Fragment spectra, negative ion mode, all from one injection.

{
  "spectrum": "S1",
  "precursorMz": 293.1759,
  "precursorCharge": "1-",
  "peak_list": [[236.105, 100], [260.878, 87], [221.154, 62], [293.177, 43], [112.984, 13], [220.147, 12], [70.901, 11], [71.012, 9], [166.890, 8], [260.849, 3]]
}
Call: Ion C17H25O4-, likely [M-H]- of C17H26O4; structure open. A better scan would help confirm this. Retention time: 32.9 min. CE 21.5.
Peak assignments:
- m/z 293.177 C17H25O4- (precursor)
- m/z 236.105 C13H16O4-•
- m/z 221.154 C14H21O2- (loss of C3H4O2)
- m/z 220.147 C14H20O2-•

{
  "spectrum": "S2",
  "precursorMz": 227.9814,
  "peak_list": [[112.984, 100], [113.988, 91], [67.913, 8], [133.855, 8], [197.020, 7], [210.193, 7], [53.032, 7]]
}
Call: Reads as inorganic or metal-containing ion. Retention time: 33.0 min. CE 21.5.

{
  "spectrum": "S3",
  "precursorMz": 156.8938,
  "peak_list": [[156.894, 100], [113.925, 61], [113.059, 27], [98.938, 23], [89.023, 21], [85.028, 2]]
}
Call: Reads as inorganic or metal-containing ion. The spectrum may be mixed. Retention time: 33.0 min. CE 21.5.

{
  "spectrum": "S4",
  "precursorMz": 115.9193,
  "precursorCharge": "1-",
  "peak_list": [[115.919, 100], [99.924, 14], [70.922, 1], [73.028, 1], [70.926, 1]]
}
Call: Reads as inorganic or metal-containing ion. A better scan would help confirm this. Retention time: 32.9 min. CE 21.5.

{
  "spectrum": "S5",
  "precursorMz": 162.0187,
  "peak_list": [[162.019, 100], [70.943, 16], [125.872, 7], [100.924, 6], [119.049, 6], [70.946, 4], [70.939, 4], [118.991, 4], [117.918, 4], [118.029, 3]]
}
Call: Reads as inorganic or metal-containing ion. A better scan would help confirm this. Retention time: 32.9 min. CE 21.5.

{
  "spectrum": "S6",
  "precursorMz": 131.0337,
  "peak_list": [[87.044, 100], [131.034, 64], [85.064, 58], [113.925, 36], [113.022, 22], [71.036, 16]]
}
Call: Neutral losses: H2O to 113.022, CO2 to 87.044. Retention time: 32.8 min. CE 21.5.

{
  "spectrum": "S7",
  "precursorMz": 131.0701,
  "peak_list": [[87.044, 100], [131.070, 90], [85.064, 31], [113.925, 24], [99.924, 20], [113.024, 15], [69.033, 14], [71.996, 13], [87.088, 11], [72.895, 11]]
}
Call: Neutral losses: CH2O2 to 85.064. The spectrum may be mixed. Retention time: 32.8 min. CE 21.5.

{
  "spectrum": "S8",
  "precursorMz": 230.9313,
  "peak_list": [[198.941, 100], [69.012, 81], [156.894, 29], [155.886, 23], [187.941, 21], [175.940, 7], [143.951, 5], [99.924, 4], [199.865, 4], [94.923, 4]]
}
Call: Reads as inorganic or metal-containing ion. Retention time: 33.0 min. CE 21.5.

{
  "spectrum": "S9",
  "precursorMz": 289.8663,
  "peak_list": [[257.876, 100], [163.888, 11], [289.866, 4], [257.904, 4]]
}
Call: Reads as inorganic or metal-containing ion. A better scan would help confirm this. Retention time: 32.9 min. CE 21.5.

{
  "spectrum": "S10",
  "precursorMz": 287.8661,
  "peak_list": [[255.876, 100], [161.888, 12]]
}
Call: Reads as inorganic or metal-containing ion. A better scan would help confirm this. Retention time: 32.9 min. CE 21.5.

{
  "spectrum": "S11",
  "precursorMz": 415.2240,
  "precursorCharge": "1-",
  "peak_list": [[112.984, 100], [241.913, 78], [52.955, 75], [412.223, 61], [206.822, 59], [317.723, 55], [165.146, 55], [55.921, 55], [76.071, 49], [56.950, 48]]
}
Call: Ion formula probably C23H31N2O5-. A better scan would help confirm this. Much of the strong signal is not assigned to this ion. Retention time: 33.0 min. CE 21.5.

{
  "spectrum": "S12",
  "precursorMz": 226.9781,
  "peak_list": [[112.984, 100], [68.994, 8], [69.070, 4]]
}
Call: Reads as inorganic or metal-containing ion. Retention time: 33.0 min. CE 21.5.

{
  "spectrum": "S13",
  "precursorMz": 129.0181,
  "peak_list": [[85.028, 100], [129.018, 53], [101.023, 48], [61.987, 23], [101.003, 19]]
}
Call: Reads as inorganic or metal-containing ion. A better scan would help confirm this. The spectrum may be mixed. Retention time: 33.0 min. CE 21.5.

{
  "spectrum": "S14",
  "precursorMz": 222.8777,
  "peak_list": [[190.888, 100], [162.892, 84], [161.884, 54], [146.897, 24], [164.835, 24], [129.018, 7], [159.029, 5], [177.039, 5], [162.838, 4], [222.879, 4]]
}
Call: Reads as inorganic or metal-containing ion. Retention time: 32.9 min. CE 21.5.

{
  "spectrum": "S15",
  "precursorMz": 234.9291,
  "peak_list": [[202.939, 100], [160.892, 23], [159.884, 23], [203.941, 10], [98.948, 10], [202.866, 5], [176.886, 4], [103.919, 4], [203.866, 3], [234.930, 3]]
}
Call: Reads as inorganic or metal-containing ion. Retention time: 32.8 min. CE 21.5.

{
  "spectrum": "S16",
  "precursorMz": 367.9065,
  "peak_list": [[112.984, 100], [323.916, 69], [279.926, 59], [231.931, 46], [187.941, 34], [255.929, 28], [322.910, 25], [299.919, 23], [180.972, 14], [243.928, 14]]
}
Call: Reads as inorganic or metal-containing ion. Retention time: 32.9 min. CE 21.5.

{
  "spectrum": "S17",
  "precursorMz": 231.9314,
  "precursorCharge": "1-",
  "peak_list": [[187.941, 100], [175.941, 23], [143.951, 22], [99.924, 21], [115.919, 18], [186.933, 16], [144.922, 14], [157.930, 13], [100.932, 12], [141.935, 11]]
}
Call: Reads as inorganic or metal-containing ion. Retention time: 32.9 min. CE 21.5.

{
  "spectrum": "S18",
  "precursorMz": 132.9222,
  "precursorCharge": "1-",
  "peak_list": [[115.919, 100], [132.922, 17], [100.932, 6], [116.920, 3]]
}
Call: Reads as inorganic or metal-containing ion. A better scan would help confirm this. Retention time: 33.0 min. CE 21.5.

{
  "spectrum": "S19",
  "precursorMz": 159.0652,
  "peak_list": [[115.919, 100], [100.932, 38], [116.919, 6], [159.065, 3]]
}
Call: Reads as inorganic or metal-containing ion. The spectrum may be mixed. Retention time: 33.0 min. CE 21.5.

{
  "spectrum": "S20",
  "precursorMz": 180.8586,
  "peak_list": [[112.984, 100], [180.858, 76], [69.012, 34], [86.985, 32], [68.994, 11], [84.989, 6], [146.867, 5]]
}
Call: Reads as inorganic or metal-containing ion. The spectrum may be mixed. Retention time: 32.8 min. CE 21.5.

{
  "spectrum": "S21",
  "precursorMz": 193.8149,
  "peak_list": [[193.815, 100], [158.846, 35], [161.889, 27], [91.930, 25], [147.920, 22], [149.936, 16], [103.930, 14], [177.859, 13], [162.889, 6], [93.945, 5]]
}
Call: Reads as inorganic or metal-containing ion. The spectrum may be mixed. Retention time: 32.8 min. CE 21.5.

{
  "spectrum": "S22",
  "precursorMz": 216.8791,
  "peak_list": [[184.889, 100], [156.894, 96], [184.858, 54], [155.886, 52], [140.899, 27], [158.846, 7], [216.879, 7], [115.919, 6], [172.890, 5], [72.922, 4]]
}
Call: Reads as inorganic or metal-containing ion. Retention time: 33.0 min. CE 21.5.

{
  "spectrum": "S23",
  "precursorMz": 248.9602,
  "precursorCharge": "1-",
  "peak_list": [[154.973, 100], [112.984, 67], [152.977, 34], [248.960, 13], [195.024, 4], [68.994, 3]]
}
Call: Reads as inorganic or metal-containing ion. Retention time: 33.0 min. CE 21.5.

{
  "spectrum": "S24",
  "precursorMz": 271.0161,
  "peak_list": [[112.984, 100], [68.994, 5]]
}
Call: Reads as inorganic or metal-containing ion. Retention time: 32.8 min. CE 21.5.

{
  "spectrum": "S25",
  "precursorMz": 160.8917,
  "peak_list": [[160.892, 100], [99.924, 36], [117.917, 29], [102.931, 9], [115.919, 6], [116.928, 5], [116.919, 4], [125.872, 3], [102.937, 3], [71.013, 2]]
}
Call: Reads as inorganic or metal-containing ion. The spectrum may be mixed. Retention time: 33.0 min. CE 21.5.

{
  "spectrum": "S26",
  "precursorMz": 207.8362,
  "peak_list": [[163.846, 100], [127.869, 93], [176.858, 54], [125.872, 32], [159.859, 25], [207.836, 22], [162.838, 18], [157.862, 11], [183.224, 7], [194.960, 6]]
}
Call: Reads as inorganic or metal-containing ion. The spectrum may be mixed. Retention time: 32.9 min. CE 21.5.

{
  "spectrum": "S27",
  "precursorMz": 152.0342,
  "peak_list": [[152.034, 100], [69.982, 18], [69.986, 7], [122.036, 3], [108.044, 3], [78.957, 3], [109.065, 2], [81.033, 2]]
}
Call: Neutral losses: CO2 to 108.044. Retention time: 32.9 min. CE 21.5.

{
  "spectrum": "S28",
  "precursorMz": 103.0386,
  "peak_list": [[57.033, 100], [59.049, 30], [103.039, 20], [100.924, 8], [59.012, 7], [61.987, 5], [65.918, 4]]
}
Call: Neutral losses: CO2 to 59.049, CH2O2 to 57.033. Retention time: 33.0 min. CE 21.5.

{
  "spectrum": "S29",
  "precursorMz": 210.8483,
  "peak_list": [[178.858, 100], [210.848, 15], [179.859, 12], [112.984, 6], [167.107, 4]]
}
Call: Reads as inorganic or metal-containing ion. Retention time: 33.0 min. CE 21.5.

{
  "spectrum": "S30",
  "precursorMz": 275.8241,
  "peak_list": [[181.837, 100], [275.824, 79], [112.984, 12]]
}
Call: Reads as inorganic or metal-containing ion. A better scan would help confirm this. Retention time: 32.9 min. CE 21.5.

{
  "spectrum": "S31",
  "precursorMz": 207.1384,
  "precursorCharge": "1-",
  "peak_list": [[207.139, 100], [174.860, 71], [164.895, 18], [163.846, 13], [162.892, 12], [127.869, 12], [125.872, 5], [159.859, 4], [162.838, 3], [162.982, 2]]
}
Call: Reads as inorganic or metal-containing ion. The spectrum may be mixed. Retention time: 32.9 min. CE 21.5.

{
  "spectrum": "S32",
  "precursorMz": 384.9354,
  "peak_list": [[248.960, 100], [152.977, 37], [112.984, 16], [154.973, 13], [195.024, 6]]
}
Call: Reads as inorganic or metal-containing ion. Retention time: 33.0 min. CE 21.5.

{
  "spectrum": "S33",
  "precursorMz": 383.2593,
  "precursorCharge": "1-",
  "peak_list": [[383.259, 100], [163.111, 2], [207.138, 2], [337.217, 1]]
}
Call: Ion C25H35O3-, likely [M-H]- of C25H36O3; structure open. Class: Benzene and substituted derivatives. Retention time: 33.0 min. CE 21.5.
Peak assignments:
- m/z 383.259 C25H35O3- (precursor)
- m/z 337.217 C23H29O2- (loss of C2H6O)
- m/z 207.138 C13H19O2-

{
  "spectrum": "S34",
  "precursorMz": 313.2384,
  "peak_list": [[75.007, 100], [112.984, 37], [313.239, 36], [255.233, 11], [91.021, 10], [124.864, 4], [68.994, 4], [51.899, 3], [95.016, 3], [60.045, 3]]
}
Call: Ion C18H33O4-, likely [M-H]- of C18H34O4; structure open. Much of the strong signal is not assigned to this ion. Retention time: 32.8 min. CE 21.5.

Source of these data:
Organism or sample type: Solanum lycopersicum
MS platform: Thermo Q Exactive Plus Orbitrap
Strain: Moneymaker
Method: C30 reversed phase, negative mode
Extract: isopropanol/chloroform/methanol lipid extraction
Material: roots
Treatment: hypoxia (48 h waterlogging)
Data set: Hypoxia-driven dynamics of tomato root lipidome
